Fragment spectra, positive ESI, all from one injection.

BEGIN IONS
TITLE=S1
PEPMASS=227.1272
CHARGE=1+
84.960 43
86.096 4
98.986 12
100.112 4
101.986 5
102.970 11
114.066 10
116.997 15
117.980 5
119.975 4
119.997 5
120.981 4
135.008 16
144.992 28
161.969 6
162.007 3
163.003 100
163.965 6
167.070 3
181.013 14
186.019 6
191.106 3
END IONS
Ion formula probably C12H19O4+. The call may need more than this one scan. Some main peaks are unassigned, so the spectrum may be mixed. It comes off at 382 s.

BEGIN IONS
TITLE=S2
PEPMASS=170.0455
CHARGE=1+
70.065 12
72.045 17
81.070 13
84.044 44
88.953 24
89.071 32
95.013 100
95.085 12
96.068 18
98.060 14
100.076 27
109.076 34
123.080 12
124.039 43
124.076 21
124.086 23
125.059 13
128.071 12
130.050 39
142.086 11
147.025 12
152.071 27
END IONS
Likely N-(2-furoyl)glycine, O=C(O)CNC(=O)c1ccco1 or a close isomer (C7H7NO4, [M+H]+). It comes off at 384 s.

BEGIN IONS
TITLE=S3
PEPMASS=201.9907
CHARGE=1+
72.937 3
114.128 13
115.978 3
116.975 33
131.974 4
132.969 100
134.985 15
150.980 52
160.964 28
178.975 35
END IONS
Reads as inorganic or metal-containing ion. Confidence 0.80. It comes off at 384 s.

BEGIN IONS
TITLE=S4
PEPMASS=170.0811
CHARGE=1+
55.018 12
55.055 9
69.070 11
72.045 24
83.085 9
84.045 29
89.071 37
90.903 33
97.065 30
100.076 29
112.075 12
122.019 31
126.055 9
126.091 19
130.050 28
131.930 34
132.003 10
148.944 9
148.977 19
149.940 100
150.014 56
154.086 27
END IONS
Composition C8H12NO3+; not identified further. This scan alone may not settle the call. Some main peaks are unassigned, so the spectrum may be mixed. It comes off at 385 s.

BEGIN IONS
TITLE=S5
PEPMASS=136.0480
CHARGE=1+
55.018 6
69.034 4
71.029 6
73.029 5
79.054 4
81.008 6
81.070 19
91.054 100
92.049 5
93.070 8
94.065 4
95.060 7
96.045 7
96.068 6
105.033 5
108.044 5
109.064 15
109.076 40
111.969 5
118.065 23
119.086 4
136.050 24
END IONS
Small ions: 81.070 C6H9+, 73.029 C3H5O2+, 55.018 C3H3O+. It comes off at 386 s.

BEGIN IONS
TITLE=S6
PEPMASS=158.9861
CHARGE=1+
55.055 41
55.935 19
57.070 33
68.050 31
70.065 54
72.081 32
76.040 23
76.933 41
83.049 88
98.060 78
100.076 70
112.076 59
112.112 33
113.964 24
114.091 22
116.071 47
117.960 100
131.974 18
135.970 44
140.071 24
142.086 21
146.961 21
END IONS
Reads as inorganic or metal-containing ion. This scan alone may not settle the call. Confidence 0.78. It comes off at 387 s.

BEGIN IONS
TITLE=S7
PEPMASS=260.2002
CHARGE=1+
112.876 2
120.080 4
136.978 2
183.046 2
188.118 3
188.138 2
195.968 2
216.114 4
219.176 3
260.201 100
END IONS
Ion formula probably C17H26NO+. This scan alone may not settle the call. It comes off at 387 s.

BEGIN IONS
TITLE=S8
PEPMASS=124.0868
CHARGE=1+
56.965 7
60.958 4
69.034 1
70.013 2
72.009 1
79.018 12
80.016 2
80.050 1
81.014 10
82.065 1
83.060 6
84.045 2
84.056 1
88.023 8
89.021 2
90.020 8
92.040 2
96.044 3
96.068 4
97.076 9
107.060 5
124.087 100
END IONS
Composition C6H10N3+; not identified further. It comes off at 387 s.

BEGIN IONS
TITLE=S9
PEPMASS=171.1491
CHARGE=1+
55.055 15 C4H7+
69.070 7 C5H9+
72.045 35 C3H6NO+
83.086 16 C6H11+
84.044 46 C4H6NO+
88.953 23
89.071 63 C3H9N2O+
95.013 12
96.068 9
97.065 18 C6H9O+
97.101 7 C7H13+
100.076 41 C5H10NO+
109.076 8 C6H9N2+
111.044 8
112.076 8 C6H10NO+
125.071 10
126.091 11 C7H12NO+
130.050 54
147.945 7
148.977 13
154.086 16
171.149 100 C9H19N2O+ (precursor)
END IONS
Tentatively 3-Cyclohexyl-1,1-dimethylurea, CN(C)C(=O)NC1CCCCC1 or a related isomer (C9H18N2O, [M+H]+). Confidence 0.54. It comes off at 387 s.
Possible structures for C9H18N2O [M+H]+ (probability): 3-Cyclohexyl-1,1-dimethylurea, CN(C)C(=O)NC1CCCCC1 (0.43); none of these (0.57)

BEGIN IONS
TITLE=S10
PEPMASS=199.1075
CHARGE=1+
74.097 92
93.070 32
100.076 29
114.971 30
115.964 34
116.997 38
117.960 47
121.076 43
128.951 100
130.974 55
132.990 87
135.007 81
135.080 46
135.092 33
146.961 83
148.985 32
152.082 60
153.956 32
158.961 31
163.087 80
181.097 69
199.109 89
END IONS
Ion formula probably C9H15N2O3+. This ion alone may not settle the call. Some main peaks are unassigned, so the spectrum may be mixed. It comes off at 388 s.

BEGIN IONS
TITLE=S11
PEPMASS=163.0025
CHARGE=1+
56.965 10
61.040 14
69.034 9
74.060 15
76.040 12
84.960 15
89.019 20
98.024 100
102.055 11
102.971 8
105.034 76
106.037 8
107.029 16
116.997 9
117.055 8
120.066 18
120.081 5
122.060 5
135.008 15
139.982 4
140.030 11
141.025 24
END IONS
Losses from the precursor: CO to 135.008. Small ions: 98.024 C4H4NO2+. It comes off at 389 s.

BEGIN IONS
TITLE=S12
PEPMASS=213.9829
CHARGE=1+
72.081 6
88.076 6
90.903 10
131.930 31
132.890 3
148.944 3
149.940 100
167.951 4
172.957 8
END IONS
Reads as inorganic or metal-containing ion. Confidence 0.80. It comes off at 390 s.

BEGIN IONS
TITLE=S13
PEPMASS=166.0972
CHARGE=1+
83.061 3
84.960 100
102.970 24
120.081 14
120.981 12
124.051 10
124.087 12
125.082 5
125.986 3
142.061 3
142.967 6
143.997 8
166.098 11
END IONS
Ion formula probably C8H12N3O+. This scan alone may not settle the call. Some main peaks are unassigned, so the spectrum may be mixed. It comes off at 392 s.

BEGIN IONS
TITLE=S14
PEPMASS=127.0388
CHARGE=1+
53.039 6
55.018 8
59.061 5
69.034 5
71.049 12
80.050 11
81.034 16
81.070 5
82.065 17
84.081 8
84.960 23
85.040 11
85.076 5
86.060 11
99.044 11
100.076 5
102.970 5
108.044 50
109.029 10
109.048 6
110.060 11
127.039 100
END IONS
Losses from the precursor: H2O to 109.029, CO to 99.044, CH2O2 to 81.034, C2H2O3 to 53.039. Small ions: 109.029 C6H5O2+, 99.044 C5H7O2+, 85.040 C3H5N2O+, 81.034 C5H5O+, 71.049 C4H7O+, 69.034 C4H5O+, 55.018 C3H3O+, 53.039 C4H5+. It comes off at 393 s.

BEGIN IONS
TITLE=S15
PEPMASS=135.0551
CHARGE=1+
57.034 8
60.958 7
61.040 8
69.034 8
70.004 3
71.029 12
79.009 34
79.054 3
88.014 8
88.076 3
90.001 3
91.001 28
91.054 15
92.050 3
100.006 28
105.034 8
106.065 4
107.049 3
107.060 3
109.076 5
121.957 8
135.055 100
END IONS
Ion formula probably C7H7N2O+. It comes off at 393 s.

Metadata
Organism: Homo sapiens
Mass spectrometer: Q Exactive
Study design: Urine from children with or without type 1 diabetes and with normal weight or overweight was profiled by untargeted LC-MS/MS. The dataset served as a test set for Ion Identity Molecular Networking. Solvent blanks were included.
Material: urine
Method: C18 RP-UHPLC, positive mode, Q Exactive
Dataset: IIN - Seed Urine Data
